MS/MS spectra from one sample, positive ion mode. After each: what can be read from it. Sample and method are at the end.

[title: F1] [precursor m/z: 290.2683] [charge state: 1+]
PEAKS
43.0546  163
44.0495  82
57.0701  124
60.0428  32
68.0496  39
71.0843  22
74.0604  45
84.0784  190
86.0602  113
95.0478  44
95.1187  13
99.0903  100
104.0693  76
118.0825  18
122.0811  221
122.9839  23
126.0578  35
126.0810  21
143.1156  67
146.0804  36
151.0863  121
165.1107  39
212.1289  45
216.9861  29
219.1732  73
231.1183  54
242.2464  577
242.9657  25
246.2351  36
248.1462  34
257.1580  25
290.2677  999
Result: Tentative composition C16H36NO3+. Retention time: 56.5 min.
Possible structures (probability): 16-hydroxypalmitic acid, O=C(O)CCCCCCCCCCCCCCCO as [M+NH4]+ 0.11; hydroxyhexadecanoate, CCCCCCCCCCCCCCC(O)C(=O)O as [M+NH4]+ 0.09; N,N-bis(2-hydroxyethyl)dodecan-1-amine oxide, CCCCCCCCCCCC[N+]([O-])(CCO)CCO as [M+H]+ 0.03; not listed 0.77
Assigned peaks: 290.2677 C16H36NO3+ (precursor); 242.2464 C15H32NO+; 122.0811 C4H12NO3+; 86.0602 C4H8NO+; 74.0604 C3H8NO+; 68.0496 C4H6N+; 57.0701 C4H9+; 44.0495 C2H6N+; 43.0546 C3H7+

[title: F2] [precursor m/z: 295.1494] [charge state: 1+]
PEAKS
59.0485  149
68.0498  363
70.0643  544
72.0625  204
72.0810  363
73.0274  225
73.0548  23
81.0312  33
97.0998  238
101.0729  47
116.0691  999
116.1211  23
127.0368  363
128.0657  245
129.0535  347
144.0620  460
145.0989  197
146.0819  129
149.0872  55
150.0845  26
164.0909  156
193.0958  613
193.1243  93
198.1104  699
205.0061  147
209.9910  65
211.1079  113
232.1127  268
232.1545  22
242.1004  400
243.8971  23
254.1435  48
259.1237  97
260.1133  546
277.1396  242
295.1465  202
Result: Tentative composition C11H23N2O7+. This scan alone may not settle the call. Retention time: 56.5 min.

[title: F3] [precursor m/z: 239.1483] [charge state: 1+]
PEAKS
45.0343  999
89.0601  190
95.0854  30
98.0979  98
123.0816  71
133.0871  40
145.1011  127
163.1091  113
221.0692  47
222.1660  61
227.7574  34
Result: [M+H]+ of C10H22O6; best candidate, uncertain: pentaethylene glycol, OCCOCCOCCOCCOCCO. This scan alone may not settle the call. Retention time: 56.5 min.
Possible structures for C10H22O6 [M+H]+ (probability): pentaethylene glycol, OCCOCCOCCOCCOCCO 0.61; not listed 0.39
Assigned peaks: 89.0601 C4H9O2+; 45.0343 C2H5O+

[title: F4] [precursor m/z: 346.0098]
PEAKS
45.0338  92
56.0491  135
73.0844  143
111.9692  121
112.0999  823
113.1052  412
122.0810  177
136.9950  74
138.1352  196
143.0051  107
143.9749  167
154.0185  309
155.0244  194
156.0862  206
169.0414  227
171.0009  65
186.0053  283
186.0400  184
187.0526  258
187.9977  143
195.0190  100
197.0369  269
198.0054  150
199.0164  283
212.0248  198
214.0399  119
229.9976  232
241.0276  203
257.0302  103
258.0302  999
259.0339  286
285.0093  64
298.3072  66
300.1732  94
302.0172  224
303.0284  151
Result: By mass alone: 122.0810 C4H12NO3+, 56.0491 C3H6N+, 45.0338 C2H5O+. Retention time: 56.6 min.

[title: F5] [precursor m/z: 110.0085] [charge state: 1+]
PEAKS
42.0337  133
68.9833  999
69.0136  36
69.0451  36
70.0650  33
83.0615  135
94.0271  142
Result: No annotation. Retention time: 56.6 min.

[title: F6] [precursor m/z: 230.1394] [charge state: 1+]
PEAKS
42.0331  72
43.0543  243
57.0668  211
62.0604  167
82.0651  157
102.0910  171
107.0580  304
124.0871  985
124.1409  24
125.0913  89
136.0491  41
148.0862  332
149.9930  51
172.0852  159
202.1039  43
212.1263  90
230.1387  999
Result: Composition C12H16N5+; not identified further. Class: Diazines. This scan alone may not settle the call. Retention time: 56.6 min.
Assigned peaks: 230.1387 C12H16N5+ (precursor); 148.0862 C8H10N3+; 124.0871 C6H10N3+; 82.0651 C5H8N+; 43.0543 C3H7+; 42.0331 C2H4N+

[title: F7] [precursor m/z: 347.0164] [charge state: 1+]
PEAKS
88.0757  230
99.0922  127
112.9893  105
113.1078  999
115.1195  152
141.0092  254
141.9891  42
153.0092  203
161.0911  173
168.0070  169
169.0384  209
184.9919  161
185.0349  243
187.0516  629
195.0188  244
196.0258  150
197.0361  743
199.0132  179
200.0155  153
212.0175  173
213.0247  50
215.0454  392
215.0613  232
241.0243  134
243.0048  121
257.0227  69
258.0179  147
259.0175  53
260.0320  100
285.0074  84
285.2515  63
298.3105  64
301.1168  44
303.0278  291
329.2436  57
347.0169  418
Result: Precursor loses CO2 to 303.0278. By mass alone: 113.1078 C6H13N2+, 99.0922 C5H11N2+, 88.0757 C4H10NO+. Retention time: 56.8 min.

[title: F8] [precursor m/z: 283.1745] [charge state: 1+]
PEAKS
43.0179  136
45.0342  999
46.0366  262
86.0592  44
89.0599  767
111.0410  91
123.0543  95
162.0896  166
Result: Likely Hexaethylene glycol, OCCOCCOCCOCCOCCOCCO (C12H26O7, [M+H]+). Retention time: 56.8 min.
Possible structures for C12H26O7 [M+H]+ (probability): Hexaethylene glycol, OCCOCCOCCOCCOCCOCCO 0.85; not listed 0.15
Assigned peaks: 89.0599 C4H9O2+ (piece *CCOCCO); 45.0342 C2H5O+; 43.0179 C2H3O+

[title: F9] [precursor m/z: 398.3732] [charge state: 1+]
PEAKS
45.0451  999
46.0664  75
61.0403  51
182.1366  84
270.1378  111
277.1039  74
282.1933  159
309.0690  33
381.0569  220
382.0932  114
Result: Candidate ion formulas, none certain: C23H48N3O2+, score 0.10. Retention time: 56.9 min.

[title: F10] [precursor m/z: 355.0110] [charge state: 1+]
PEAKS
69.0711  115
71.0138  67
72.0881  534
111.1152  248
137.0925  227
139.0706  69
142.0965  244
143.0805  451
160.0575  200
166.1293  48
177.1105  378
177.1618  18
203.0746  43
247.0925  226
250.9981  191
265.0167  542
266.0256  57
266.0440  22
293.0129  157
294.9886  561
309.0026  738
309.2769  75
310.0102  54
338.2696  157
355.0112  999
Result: Precursor loses C2H4O2 to 294.9886. By mass alone: 71.0138 C3H3O2+. Retention time: 57.0 min.

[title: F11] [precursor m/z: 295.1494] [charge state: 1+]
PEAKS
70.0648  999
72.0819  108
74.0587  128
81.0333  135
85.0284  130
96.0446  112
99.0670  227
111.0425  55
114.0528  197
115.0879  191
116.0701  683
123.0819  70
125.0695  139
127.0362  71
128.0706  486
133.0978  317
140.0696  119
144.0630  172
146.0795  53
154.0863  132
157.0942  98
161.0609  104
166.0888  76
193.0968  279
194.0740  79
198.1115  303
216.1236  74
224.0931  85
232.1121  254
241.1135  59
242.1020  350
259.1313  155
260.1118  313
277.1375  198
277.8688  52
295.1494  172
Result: Tentative composition C11H23N2O7+. Another ion of the same compound would help confirm this. Retention time: 57.0 min.
Assigned peaks: 295.1494 C11H23N2O7+ (precursor); 277.1375 C11H21N2O6+; 260.1118 C11H18NO6+; 242.1020 C11H16NO5+; 224.0931 C11H14NO4+; 216.1236 C10H18NO4+; 198.1115 C10H16NO3+; 193.0968 C10H13N2O2+; 161.0609 C10H9O2+; 154.0863 C8H12NO2+; 140.0696 C7H10NO2+; 133.0978 C5H13N2O2+; 128.0706 C6H10NO2+; 116.0701 C5H10NO2+; 96.0446 C5H6NO+; 85.0284 C4H5O2+; 81.0333 C5H5O+; 72.0819 C4H10N+; 70.0648 C4H8N+

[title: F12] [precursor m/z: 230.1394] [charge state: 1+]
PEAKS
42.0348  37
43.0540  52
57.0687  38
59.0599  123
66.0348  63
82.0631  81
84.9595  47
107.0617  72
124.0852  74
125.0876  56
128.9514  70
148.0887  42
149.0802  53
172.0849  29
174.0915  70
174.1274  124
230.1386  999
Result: Composition C12H16N5+; not identified further. This scan alone may not settle the call. Retention time: 57.1 min.

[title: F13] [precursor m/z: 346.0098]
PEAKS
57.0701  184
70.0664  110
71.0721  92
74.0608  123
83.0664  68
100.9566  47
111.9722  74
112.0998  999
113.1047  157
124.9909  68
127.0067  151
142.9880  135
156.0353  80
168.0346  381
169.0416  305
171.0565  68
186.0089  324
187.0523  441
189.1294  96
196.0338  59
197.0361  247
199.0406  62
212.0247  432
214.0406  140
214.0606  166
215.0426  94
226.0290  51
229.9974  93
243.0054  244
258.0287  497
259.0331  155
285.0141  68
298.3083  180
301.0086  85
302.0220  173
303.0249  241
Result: Precursor loses CO2 to 302.0220. By mass alone: 74.0608 C3H8NO+, 57.0701 C4H9+. Retention time: 57.2 min.

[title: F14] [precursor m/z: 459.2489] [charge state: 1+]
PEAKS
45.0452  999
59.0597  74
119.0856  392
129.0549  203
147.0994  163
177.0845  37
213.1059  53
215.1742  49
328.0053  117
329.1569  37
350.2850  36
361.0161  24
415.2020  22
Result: By mass alone: 119.0856 C9H11+, 59.0597 C2H7N2+. Retention time: 57.2 min.

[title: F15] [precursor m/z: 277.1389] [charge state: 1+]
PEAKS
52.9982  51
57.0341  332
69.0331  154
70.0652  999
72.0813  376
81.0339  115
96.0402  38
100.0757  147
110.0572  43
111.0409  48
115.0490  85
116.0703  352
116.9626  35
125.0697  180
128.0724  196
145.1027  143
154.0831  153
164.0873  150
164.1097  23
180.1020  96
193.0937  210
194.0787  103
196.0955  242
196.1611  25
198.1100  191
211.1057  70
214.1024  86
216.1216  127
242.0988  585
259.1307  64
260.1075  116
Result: Tentative composition C11H21N2O6+. Class: Carboxylic acids and derivatives. Retention time: 57.3 min.
Assigned peaks: 259.1307 C11H19N2O5+; 216.1216 C10H18NO4+; 196.0955 C10H14NO3+; 180.1020 C10H14NO2+; 116.0703 C5H10NO2+; 100.0757 C5H10NO+; 81.0339 C5H5O+; 72.0813 C4H10N+; 70.0652 C4H8N+; 69.0331 C4H5O+; 57.0341 C3H5O+

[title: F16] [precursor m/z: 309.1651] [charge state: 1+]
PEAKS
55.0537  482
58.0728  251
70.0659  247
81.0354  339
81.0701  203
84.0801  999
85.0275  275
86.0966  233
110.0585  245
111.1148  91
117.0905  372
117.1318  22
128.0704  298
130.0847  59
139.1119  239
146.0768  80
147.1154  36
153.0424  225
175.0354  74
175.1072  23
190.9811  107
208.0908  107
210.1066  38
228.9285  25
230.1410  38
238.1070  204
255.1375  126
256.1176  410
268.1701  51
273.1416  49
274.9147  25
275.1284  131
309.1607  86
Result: [M+H]+ of C12H24N2O7; best candidate, uncertain: fructosyl-lysine, NC(CCCCNCC(=O)C(O)C(O)C(O)CO)C(=O)O. Retention time: 57.4 min.
Possible structures for C12H24N2O7 [M+H]+ (probability): fructosyl-lysine, NC(CCCCNCC(=O)C(O)C(O)C(O)CO)C(=O)O 0.58; not listed 0.42
Assigned peaks: 256.1176 C12H18NO5+; 238.1070 C12H16NO4+; 153.0424 C7H7NO3+•; 139.1119 C9H15O+; 128.0704 C6H10NO2+; 117.0905 C6H13O2+; 86.0966 C5H12N+; 85.0275 C4H5O2+; 84.0801 C5H10N+; 81.0701 C6H9+; 70.0659 C4H8N+; 55.0537 C4H7+

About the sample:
Organism or sample type: Homo sapiens
MS platform: 6545 Q-TOF LC/MS
Dose: 20 uL injection
Dataset: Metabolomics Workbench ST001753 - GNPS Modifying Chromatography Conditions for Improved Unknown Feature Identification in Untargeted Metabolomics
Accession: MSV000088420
